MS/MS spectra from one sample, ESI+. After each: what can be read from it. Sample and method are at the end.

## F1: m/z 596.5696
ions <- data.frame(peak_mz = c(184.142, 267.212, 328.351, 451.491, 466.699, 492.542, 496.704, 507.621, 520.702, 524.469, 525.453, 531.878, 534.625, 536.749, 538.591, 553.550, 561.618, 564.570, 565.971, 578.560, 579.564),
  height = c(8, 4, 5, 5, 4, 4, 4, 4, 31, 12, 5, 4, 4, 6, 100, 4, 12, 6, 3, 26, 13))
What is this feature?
Reads as inorganic or metal-containing ion. (p = 0.65). Retention time: 57.1 min.

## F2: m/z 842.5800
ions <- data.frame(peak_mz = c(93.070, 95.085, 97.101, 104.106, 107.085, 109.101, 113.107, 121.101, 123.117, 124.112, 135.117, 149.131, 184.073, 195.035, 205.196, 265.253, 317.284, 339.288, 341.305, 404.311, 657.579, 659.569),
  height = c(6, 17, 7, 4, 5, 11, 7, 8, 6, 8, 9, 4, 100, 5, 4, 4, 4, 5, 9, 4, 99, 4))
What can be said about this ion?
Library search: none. Formula: undetermined. By mass alone: 135.117 C10H15+, 124.112 C8H14N+, 123.117 C9H15+, 121.101 C9H13+, 113.107 C6H13N2+, 109.101 C8H13+, 97.101 C7H13+, 95.085 C7H11+, 93.070 C7H9+. Retention time: 57.6 min.

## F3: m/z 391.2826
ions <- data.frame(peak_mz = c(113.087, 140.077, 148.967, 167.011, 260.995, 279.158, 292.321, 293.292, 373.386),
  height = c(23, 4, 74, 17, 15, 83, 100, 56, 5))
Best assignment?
Tentative composition C24H39O4+. Retention time: 59.5 min.

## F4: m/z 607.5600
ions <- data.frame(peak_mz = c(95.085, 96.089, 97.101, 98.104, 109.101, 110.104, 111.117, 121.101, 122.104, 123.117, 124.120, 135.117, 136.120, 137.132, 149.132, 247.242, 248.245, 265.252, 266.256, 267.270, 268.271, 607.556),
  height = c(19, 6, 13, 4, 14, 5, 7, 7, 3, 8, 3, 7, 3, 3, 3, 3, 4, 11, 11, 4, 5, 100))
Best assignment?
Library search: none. Formula: undetermined. By mass alone: 149.132 C11H17+, 137.132 C10H17+, 135.117 C10H15+, 123.117 C9H15+, 121.101 C9H13+, 111.117 C8H15+, 109.101 C8H13+, 97.101 C7H13+, 95.085 C7H11+. Retention time: 59.9 min.

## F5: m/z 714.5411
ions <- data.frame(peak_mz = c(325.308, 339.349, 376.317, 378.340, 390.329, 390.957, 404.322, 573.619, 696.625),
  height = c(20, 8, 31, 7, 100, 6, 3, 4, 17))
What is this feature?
Ion formula C40H77NO7P+; adduct and structure open. Class: Glycerophospholipids. A better scan would help confirm this. (p = 0.98). Retention time: 57.9 min.
Peak formulas, by exact mass: m/z 325.308 C21H41O2+

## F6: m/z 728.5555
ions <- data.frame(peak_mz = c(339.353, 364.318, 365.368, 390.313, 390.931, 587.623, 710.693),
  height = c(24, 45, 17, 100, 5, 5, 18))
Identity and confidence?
Ion formula C41H79NO7P+; adduct and structure open. A better scan would help confirm this. Retention time: 59.4 min.

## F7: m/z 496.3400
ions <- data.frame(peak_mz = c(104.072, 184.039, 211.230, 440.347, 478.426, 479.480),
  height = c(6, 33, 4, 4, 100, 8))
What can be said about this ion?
Ion formula C24H51NO7P+; adduct and structure open. A better scan would help confirm this. Much of the strong signal is not assigned to this ion. Retention time: 56.5 min.

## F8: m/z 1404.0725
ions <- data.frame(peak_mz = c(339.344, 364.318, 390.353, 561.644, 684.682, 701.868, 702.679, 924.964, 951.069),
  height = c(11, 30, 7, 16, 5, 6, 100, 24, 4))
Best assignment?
Tentative composition C78H153N2O14P2+. This ion alone may not settle the call. Much of the strong signal is not assigned to this ion. Retention time: 58.6 min.

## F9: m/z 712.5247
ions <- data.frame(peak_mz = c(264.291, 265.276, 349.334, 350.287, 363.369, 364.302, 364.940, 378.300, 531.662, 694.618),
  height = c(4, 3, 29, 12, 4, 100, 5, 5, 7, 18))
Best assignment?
Ion formula C40H75NO7P+; adduct and structure open. A better scan would help confirm this. Retention time: 57.2 min.

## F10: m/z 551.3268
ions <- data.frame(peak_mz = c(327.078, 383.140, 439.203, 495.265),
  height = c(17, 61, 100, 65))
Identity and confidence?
Tentatively bis(2,4-ditert-butylphenyl) phenyl phosphate, CC(C)(C)c1ccc(OP(=O)(Oc2ccccc2)Oc2ccc(C(C)(C)C)cc2C(C)(C)C)c(C(C)(C)C)c1 or a related isomer (C34H47O4P, [M+H]+). Class: Organic phosphoric acids and derivatives. (p = 0.52). Retention time: 60.1 min.
Candidates for C34H47O4P [M+H]+, with the chance of each: bis(2,4-ditert-butylphenyl) phenyl phosphate, CC(C)(C)c1ccc(OP(=O)(Oc2ccccc2)Oc2ccc(C(C)(C)C)cc2C(C)(C)C)c(C(C)(C)C)c1: 0.40; other: 0.60
Peak formulas, by exact mass: m/z 327.078 C18H16O4P+; m/z 383.140 C22H24O4P+; m/z 439.203 C26H32O4P+; m/z 495.265 C30H40O4P+

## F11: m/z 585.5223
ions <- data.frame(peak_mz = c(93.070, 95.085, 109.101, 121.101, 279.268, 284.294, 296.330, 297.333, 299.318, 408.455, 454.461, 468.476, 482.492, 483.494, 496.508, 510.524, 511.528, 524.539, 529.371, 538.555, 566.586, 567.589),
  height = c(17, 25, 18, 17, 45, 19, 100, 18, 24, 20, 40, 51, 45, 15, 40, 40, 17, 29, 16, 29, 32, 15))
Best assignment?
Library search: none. Formula: undetermined. By mass alone: 121.101 C9H13+, 109.101 C8H13+, 95.085 C7H11+, 93.070 C7H9+. Retention time: 58.0 min.

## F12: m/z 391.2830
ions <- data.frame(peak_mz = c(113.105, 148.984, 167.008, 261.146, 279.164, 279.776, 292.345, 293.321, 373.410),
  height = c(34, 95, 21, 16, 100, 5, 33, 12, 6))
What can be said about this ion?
Tentative composition C24H39O4+. Much of the strong signal is not assigned to this ion. Retention time: 58.3 min.

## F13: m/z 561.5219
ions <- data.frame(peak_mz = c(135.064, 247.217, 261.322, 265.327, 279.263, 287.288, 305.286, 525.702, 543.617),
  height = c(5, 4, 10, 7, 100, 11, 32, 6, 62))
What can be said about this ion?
Tentative composition C37H69O3+. A better scan would help confirm this. Much of the strong signal is not assigned to this ion. Retention time: 58.6 min.

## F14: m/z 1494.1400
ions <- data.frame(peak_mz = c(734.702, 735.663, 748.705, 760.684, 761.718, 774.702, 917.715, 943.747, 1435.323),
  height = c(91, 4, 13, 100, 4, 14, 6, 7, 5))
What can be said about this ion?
Tentative composition C80H164N2NaO16P2+. This ion alone may not settle the call. Much of the strong signal is not assigned to this ion. Retention time: 56.1 min.

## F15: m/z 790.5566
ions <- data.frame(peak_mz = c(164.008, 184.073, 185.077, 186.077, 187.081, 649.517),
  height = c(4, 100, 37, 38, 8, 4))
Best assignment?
A weak lead: PS 36:1, C42H80NO10P, [M+H]+. This spectrum alone may not be enough to confirm it. (p = 0.57). Retention time: 56.7 min.
Peak formulas, by exact mass: m/z 184.073 C5H15NO4P+; m/z 649.517 C36H74O7P+

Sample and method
Source: Homo sapiens
Acquired on: LTQ Orbitrap Velos
Extract: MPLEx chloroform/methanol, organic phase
Time: 0 h
Material: primary human airway epithelial cells
Treatment: icMERS-CoV infection
Method: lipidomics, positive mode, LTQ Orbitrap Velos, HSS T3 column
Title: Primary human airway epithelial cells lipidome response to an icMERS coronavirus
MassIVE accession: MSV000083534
